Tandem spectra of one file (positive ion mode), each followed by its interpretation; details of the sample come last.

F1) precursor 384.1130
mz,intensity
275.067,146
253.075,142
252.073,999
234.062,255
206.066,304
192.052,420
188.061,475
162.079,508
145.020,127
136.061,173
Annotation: Likely S-N6-succinyladenosine, O=C(O)CC(Nc1ncnc2c1ncn2C1OC(CO)C(O)C1O)C(=O)O (C14H17N5O8, [M+H]+). (p = 0.89). Elutes at 51 s.
Possible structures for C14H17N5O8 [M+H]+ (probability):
- 0.89 S-N6-succinyladenosine, O=C(O)CC(Nc1ncnc2c1ncn2C1OC(CO)C(O)C1O)C(=O)O
- 0.11 other
Peak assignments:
- m/z 275.067 C13H11N2O5+
- m/z 252.073 C9H10N5O4+ from *n1cnc2c(NC(CC(=O)O)C(=O)O)ncnc21

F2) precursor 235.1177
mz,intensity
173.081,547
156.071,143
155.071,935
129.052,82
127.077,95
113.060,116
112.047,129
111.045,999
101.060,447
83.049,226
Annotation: C10H19O6+; most likely C10H18O6 as [M+H]+. No structure assigned. A better scan would help confirm this. (p = 0.93). Elutes at 152 s.
Possible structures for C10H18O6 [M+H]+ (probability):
- 0.47 6-[2-(2-hydroxyethoxy)ethoxy]-6-oxohexanoic acid, O=C(O)CCCCC(=O)OCCOCCO
- 0.16 bis(2-hydroxyethyl) hexanedioate, O=C(CCCCC(=O)OCCO)OCCO
- 0.37 other
Peak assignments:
- m/z 173.081 C8H13O4+ (C2H6O2 lost)
- m/z 155.071 C8H11O3+ (C2H8O3 lost)
- m/z 127.077 C7H11O2+
- m/z 113.060 C6H9O2+
- m/z 111.045 C6H7O2+
- m/z 101.060 C5H9O2+
- m/z 83.049 C5H7O+

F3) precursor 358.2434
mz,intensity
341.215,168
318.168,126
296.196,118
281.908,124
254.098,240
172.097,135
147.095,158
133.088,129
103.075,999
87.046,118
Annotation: Neutral losses: NH3 to 341.215. Small ions: 87.046 C4H7O2+. Candidate ion formulas, none certain: C19H36NO3S+ (score 0.09, explains 54%). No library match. Elutes at 179 s.

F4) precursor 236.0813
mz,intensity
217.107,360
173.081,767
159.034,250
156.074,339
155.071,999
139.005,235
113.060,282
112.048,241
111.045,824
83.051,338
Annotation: No confident formula. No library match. Elutes at 189 s.

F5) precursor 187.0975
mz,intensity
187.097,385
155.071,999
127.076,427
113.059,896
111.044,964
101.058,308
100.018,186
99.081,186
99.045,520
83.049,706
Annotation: Tentative composition C9H15O4+. (p = 0.57). Elutes at 200 s.
Peak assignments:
- m/z 187.097 precursor
- m/z 155.071 C8H11O3+ (CH4O lost)
- m/z 127.076 C7H11O2+ (C2H4O2 lost)
- m/z 113.059 C6H9O2+ (C3H6O2 lost)
- m/z 111.044 C6H7O2+ (C3H8O2 lost)
- m/z 101.058 C5H9O2+ (C4H6O2 lost)
- m/z 99.081 C6H11O+ (C3H4O3 lost)
- m/z 99.045 C5H7O2+ (C4H8O2 lost)
- m/z 83.049 C5H7O+

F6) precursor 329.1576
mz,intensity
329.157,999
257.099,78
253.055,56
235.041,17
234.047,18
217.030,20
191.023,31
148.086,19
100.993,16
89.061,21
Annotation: Composition C14H26NaO7+; not identified further. Another ion of the same compound would help confirm this. Elutes at 204 s.

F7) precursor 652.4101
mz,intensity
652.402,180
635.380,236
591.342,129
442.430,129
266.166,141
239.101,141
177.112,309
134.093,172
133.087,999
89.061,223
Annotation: Likely HO-PEG14-OH, OCCOCCOCCOCCOCCOCCOCCOCCOCCOCCOCCOCCOCCOCCO (C28H58O15, [M+NH4]+). (p = 0.83). Elutes at 207 s.
Possible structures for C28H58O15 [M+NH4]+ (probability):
- 0.83 HO-PEG14-OH, OCCOCCOCCOCCOCCOCCOCCOCCOCCOCCOCCOCCOCCOCCO
- 0.17 other
Peak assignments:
- m/z 635.380 C28H59O15+ (NH3 lost)
- m/z 177.112 C8H17O4+ from *CCOCCOCCOCCO
- m/z 133.087 C6H13O3+ from *CCOCCOCCO
- m/z 89.061 C4H9O2+ from *CCOCCO

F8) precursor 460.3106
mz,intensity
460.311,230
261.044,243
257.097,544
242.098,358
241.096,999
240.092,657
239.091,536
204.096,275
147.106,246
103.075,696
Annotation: Tentative composition C20H46NO10+. A better scan would help confirm this. Elutes at 216 s.

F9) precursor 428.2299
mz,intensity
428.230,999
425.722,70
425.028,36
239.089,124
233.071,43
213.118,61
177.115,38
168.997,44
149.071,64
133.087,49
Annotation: No confident formula. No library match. Elutes at 221 s.

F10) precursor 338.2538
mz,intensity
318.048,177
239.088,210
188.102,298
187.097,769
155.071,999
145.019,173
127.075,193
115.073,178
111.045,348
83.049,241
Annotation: No confident formula. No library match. Elutes at 224 s.

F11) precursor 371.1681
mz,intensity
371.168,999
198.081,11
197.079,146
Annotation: Composition C16H28NaO8+; not identified further. Another ion of the same compound would help confirm this. (p = 0.98). Elutes at 227 s.

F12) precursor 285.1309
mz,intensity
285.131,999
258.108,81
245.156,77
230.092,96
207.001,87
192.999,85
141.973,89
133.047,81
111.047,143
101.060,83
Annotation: Composition C12H22NaO6+; not identified further. Another ion of the same compound would help confirm this. Elutes at 228 s.

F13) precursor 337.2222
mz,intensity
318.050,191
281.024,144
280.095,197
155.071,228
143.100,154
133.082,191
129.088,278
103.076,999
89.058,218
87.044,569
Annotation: Composition C16H33O7+; not identified further. Another ion of the same compound would help confirm this. Some main peaks are unassigned, so the spectrum may be mixed. Elutes at 230 s.

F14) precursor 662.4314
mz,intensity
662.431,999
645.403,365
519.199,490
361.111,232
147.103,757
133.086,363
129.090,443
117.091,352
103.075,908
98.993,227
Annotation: Composition C30H64NO14+; not identified further. A better scan would help confirm this. (p = 0.97). Elutes at 261 s.
Peak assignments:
- m/z 662.431 precursor
- m/z 645.403 C30H61O14+ (NH3 lost)
- m/z 133.086 C6H13O3+
- m/z 129.090 C7H13O2+
- m/z 117.091 C6H13O2+
- m/z 103.075 C5H11O2+

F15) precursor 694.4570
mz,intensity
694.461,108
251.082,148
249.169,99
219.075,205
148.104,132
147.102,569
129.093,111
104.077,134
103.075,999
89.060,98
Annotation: Small ions: 129.093 C7H13O2+, 89.060 C4H9O2+. No confident formula. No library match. Elutes at 261 s.

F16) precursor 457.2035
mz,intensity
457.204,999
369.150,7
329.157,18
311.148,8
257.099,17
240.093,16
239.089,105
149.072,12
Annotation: C20H34NaO10+; most likely C20H34O10 as [M+Na]+. No structure assigned. Class: Carboxylic acids and derivatives. Another ion of the same compound would help confirm this. (p = 0.87). Elutes at 264 s.
Peak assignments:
- m/z 457.204 precursor
- m/z 369.150 C16H26NaO8+ (C4H8O2 lost)
- m/z 311.148 C14H24NaO6+

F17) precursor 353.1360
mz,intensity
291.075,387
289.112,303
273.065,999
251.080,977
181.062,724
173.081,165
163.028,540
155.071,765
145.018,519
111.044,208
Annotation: Candidate ion formulas, none certain: C11H26N2NaO7S+ (score 0.21, explains 100%). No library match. Elutes at 283 s.

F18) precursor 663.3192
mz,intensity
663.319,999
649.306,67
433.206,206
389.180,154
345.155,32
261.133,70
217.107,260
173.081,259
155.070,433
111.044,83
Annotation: Candidate ion formulas, none certain: C31H51O15+ (score 0.19, explains 97%); C38H47O10+ (score 0.11, explains 97%). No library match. Elutes at 286 s.

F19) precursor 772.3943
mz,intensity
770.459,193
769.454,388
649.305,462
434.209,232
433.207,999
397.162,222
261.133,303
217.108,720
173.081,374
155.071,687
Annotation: Tentative composition C34H62NO18+. Another ion of the same compound would help confirm this. (p = 0.83). Elutes at 288 s.
Peak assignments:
- m/z 433.207 C20H33O10+
- m/z 261.133 C12H21O6+
- m/z 217.108 C10H17O5+
- m/z 173.081 C8H13O4+
- m/z 155.071 C8H11O3+

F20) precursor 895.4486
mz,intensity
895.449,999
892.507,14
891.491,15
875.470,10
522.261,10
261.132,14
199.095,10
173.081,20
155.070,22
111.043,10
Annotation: Tentative composition C40H72NaO20+. Another ion of the same compound would help confirm this. (p = 0.76). Elutes at 300 s.
Peak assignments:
- m/z 895.449 precursor
- m/z 173.081 C8H13O4+
- m/z 155.070 C8H11O3+

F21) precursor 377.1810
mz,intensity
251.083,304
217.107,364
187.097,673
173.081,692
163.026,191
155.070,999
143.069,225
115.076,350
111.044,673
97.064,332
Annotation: Candidate ion formulas, none certain: C18H25N4O5+ (score 0.12, explains 86%). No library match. Elutes at 311 s.

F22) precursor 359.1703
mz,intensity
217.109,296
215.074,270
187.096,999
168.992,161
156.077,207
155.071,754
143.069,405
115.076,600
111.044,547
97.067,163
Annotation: Small ions: 97.067 C6H9O+. No confident formula. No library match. Elutes at 311 s.

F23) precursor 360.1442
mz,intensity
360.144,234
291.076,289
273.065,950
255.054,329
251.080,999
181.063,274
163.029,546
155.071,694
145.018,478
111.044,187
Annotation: No confident formula. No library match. Elutes at 317 s.

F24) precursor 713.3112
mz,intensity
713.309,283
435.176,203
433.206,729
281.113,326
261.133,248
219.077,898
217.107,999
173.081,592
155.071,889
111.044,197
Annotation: No confident formula. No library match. Elutes at 322 s.

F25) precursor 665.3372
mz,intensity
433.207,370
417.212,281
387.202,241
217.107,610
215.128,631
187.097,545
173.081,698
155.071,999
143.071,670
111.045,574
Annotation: C31H53O15+; most likely C31H52O15 as [M+H]+. No structure assigned. (p = 0.85). Elutes at 337 s.
Peak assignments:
- m/z 433.207 C20H33O10+
- m/z 417.212 C20H33O9+
- m/z 387.202 C19H31O8+
- m/z 217.107 C10H17O5+
- m/z 215.128 C11H19O4+
- m/z 187.097 C9H15O4+
- m/z 173.081 C8H13O4+
- m/z 155.071 C8H11O3+
- m/z 143.071 C7H11O3+
- m/z 111.045 C6H7O2+

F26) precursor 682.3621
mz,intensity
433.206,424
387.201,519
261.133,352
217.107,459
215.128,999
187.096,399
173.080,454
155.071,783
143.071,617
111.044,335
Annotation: C31H56NO15+; most likely C31H52O15 as [M+NH4]+. No structure assigned. (p = 0.80). Elutes at 338 s.
Peak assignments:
- m/z 433.206 C20H33O10+
- m/z 387.201 C19H31O8+
- m/z 261.133 C12H21O6+
- m/z 217.107 C10H17O5+
- m/z 215.128 C11H19O4+
- m/z 187.096 C9H15O4+
- m/z 173.080 C8H13O4+
- m/z 155.071 C8H11O3+
- m/z 143.071 C7H11O3+
- m/z 111.044 C6H7O2+

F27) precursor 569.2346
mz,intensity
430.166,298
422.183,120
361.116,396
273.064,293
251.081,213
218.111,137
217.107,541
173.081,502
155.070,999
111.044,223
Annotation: Candidate ion formulas, none certain: C29H38NaO10+ (score 0.13, explains 93%). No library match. Elutes at 341 s.

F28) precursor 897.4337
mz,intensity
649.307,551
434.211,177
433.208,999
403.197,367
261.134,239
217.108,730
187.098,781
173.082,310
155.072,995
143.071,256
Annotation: Tentative composition C41H69O21+. Another ion of the same compound would help confirm this. (p = 0.84). Elutes at 345 s.
Peak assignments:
- m/z 649.307 C30H49O15+
- m/z 433.208 C20H33O10+
- m/z 403.197 C19H31O9+
- m/z 261.134 C12H21O6+
- m/z 217.108 C10H17O5+
- m/z 187.098 C9H15O4+
- m/z 173.082 C8H13O4+
- m/z 155.072 C8H11O3+
- m/z 143.071 C7H11O3+

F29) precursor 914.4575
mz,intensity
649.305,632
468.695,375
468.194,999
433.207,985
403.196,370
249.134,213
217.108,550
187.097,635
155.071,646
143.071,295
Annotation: Tentative composition C41H72NO21+. (p = 0.90). Elutes at 345 s.
Peak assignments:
- m/z 649.305 C30H49O15+
- m/z 403.196 C19H31O9+
- m/z 249.134 C11H21O6+
- m/z 217.108 C10H17O5+
- m/z 187.097 C9H15O4+
- m/z 155.071 C8H11O3+
- m/z 143.071 C7H11O3+

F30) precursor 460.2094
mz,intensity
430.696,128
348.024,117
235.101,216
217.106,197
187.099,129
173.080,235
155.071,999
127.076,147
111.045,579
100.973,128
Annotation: Candidate ion formulas, none certain: C28H30NO5+ (score 0.22, explains 71%). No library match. Elutes at 348 s.

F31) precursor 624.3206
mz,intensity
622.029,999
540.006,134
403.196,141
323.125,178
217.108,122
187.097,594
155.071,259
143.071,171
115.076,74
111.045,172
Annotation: Tentative composition C28H50NO14+. Another ion of the same compound would help confirm this. (p = 0.89). Elutes at 350 s.
Peak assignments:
- m/z 403.196 C19H31O9+
- m/z 323.125 C20H19O4+
- m/z 217.108 C10H17O5+
- m/z 187.097 C9H15O4+
- m/z 155.071 C8H11O3+
- m/z 143.071 C7H11O3+
- m/z 115.076 C6H11O2+
- m/z 111.045 C6H7O2+

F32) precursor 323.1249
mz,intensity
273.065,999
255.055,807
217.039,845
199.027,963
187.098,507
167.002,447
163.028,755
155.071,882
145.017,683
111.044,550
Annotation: Candidate ion formulas, none certain: C12H23N2O6S+ (score 0.67, explains 100%); C10H24N2NaO6S+ (score 0.28, explains 100%). Top candidate: [M+H]+ of C12H22N2O6S. Assuming C12H23N2O6S+: fragments: 199.027 C5H11O6S+, 187.098 C9H15O4+, 167.002 C4H7O5S+, 155.071 C8H11O3+, 111.044 C6H7O2+. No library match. Elutes at 350 s.

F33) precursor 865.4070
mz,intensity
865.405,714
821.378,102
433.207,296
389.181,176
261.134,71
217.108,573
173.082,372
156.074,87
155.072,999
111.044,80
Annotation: C40H65O20+; most likely C40H64O20 as [M+H]+. No structure assigned. (p = 0.79). Elutes at 360 s.
Possible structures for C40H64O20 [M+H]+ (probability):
- 0.20 O=C1CCCCC(=O)OCCOCCOC(=O)CCCCC(=O)OCCOCCOC(=O)CCCCC(=O)OCCOCCOC(=O)CCCCC(=O)OCCOCCO1 (in silico)
- 0.80 other
Peak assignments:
- m/z 865.405 precursor
- m/z 821.378 C38H61O19+ (C2H4O lost)
- m/z 433.207 C20H33O10+
- m/z 389.181 C18H29O9+
- m/z 261.134 C12H21O6+
- m/z 217.108 C10H17O5+
- m/z 173.082 C8H13O4+
- m/z 155.072 C8H11O3+
- m/z 111.044 C6H7O2+

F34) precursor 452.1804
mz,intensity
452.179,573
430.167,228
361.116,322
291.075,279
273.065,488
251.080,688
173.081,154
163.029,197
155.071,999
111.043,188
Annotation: Neutral losses: C3H9NO2 to 361.116. Candidate ion formulas, none certain: C24H26N3O6+ (score 0.15, explains 87%). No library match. Elutes at 361 s.

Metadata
Mass spectrometer: maXis
Study design: Background analysis of catchall buccal swabs, run without human sample material, to characterise chemical background from the swab itself. Swab extracts and zero-volume injections were analysed by positive-mode LC-MS/MS.
Method: C18 reversed phase, positive mode, LC-MS/MS, maXis Impact
Run type: blank
Dataset: Swab background analysis of catchall buccal swabs
MassIVE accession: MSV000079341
